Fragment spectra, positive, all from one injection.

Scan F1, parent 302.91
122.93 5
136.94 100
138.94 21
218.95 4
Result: Reads as inorganic or metal-containing ion. A better scan would help confirm this. (p = 0.78) The spectrum may be mixed. Retention time: 18.3 min. CE 20.

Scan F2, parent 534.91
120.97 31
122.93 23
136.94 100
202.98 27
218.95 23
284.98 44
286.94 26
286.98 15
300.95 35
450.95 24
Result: Reads as inorganic or metal-containing ion. (p = 0.80). Retention time: 18.3 min. CE 20.

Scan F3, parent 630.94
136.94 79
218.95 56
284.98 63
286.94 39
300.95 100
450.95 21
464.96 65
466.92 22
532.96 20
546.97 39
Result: Reads as inorganic or metal-containing ion. (p = 0.80). Retention time: 18.3 min. CE 20.

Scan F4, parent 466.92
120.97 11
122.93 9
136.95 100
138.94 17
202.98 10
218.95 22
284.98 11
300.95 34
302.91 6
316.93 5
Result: Reads as inorganic or metal-containing ion. (p = 0.80). Retention time: 18.3 min. CE 20.

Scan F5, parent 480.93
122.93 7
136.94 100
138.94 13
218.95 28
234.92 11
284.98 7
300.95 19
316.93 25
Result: Reads as inorganic or metal-containing ion. (p = 0.80). Retention time: 18.3 min. CE 20.

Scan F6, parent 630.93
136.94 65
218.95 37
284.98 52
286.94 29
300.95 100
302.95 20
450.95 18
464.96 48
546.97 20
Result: Reads as inorganic or metal-containing ion. (p = 0.80). Retention time: 18.3 min. CE 20.

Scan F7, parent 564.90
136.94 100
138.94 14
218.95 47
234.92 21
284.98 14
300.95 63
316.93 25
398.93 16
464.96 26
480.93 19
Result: Reads as inorganic or metal-containing ion. (p = 0.80). Retention time: 18.3 min. CE 20.

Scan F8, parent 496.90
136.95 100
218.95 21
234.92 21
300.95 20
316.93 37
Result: Reads as inorganic or metal-containing ion. A better scan would help confirm this. (p = 0.77). Retention time: 18.4 min. CE 20.

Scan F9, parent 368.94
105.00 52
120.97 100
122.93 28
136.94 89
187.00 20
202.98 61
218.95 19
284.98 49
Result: Reads as inorganic or metal-containing ion. (p = 0.80). Retention time: 18.4 min. CE 20.

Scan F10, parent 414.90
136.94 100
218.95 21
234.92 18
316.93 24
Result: Reads as inorganic or metal-containing ion. (p = 0.80). Retention time: 18.4 min. CE 20.

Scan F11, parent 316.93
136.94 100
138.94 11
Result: Reads as inorganic or metal-containing ion. (p = 0.80). Retention time: 18.4 min. CE 20.

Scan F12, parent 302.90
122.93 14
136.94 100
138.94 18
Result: Reads as inorganic or metal-containing ion. (p = 0.80). Retention time: 18.5 min. CE 20.

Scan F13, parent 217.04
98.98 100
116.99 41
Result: Reads as inorganic or metal-containing ion. A better scan would help confirm this. (p = 0.78). Retention time: 24.4 min. CE 20.

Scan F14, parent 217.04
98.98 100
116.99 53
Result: Reads as inorganic or metal-containing ion. (p = 0.80). Retention time: 25.9 min. CE 20.

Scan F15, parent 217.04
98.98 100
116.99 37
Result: Reads as inorganic or metal-containing ion. A better scan would help confirm this. (p = 0.78). Retention time: 26.1 min. CE 20.

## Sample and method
Source: Homo sapiens
MS platform: Bruker Impact II QqTOF
Study design: Serum metabolomics of adults with NAFLD-related cirrhosis, grouped as compensated or decompensated at baseline. The study asks whether serum metabolic signatures support gut microbial signatures of hepatic decompensation.
Clinical group: compensated NAFLD-related cirrhosis
Method: HILIC; SeQuant ZIC-pHILIC Column; Bruker Impact II QqTOF
Material: serum
Sample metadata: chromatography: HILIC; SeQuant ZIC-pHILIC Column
Data set: Cirrhosis-related metabolomics study
